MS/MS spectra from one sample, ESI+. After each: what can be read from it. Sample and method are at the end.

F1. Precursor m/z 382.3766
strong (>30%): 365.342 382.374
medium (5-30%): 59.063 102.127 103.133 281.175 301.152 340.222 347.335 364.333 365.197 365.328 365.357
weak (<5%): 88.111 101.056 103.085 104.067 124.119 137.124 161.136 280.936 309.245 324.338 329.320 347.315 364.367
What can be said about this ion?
Fragments with one fitting formula: 102.127 C6H16N+, 88.111 C5H14N+. tR 268 s.

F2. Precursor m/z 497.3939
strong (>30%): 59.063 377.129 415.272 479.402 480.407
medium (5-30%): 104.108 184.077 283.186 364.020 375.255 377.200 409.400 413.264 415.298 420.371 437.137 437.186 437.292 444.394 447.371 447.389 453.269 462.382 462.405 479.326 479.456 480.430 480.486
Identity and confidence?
The ion is C28H53N2O5+. Another ion of the same compound would help confirm this. tR 242 s.

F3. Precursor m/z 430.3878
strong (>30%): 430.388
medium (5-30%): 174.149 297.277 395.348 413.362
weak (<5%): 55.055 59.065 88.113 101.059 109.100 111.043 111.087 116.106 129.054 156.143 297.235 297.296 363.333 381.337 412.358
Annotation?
Losses from the precursor: NH3 to 413.362. Fragments with one fitting formula: 88.113 C5H14N+. tR 256 s.

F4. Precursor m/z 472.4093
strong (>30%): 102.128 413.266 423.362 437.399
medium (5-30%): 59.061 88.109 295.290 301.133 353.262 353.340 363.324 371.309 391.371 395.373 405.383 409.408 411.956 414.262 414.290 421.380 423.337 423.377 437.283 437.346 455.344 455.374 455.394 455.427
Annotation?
Fragments with one fitting formula: 102.128 C6H16N+, 59.061 C2H7N2+. tR 252 s.

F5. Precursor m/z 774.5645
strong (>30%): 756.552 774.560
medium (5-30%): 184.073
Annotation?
Probably PC 34:2;O, C42H80NO9P, as [M+H]+. (p = 0.75). tR 263 s.
Peaks: 774.560 precursor; 756.552 C42H79NO8P+ (loss of H2O); 184.073 C5H15NO4P+

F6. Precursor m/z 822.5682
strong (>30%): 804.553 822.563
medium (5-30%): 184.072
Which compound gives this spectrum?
Probably PC 38:6;O, C46H80NO9P, as [M+H]+. (p = 0.83). tR 264 s.
Peaks: 822.563 precursor; 804.553 C46H79NO8P+ (loss of H2O); 184.072 C9H12O4+•

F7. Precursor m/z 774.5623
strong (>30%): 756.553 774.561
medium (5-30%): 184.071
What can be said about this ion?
Probably PC 34:2;O, C42H80NO9P, as [M+H]+. (p = 0.75). tR 241 s.
Peaks: 774.561 precursor; 756.553 C42H79NO8P+ (loss of H2O)

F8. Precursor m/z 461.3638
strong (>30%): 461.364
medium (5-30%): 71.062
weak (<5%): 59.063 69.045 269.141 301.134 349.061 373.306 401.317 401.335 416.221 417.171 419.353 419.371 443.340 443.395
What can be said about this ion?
Losses from the precursor: C2H2O to 419.353. Fragments with one fitting formula: 69.045 C3H5N2+. tR 255 s.

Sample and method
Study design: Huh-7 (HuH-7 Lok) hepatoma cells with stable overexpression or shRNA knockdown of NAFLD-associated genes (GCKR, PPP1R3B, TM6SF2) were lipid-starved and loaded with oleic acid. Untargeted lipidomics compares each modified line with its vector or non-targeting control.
Sample: run type: pooled QC; method: positive mode QTOF lipidomics
Study: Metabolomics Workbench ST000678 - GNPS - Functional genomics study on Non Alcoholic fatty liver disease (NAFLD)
Keywords: Metabolomics Workbench, ST000678, MS analysis
MassIVE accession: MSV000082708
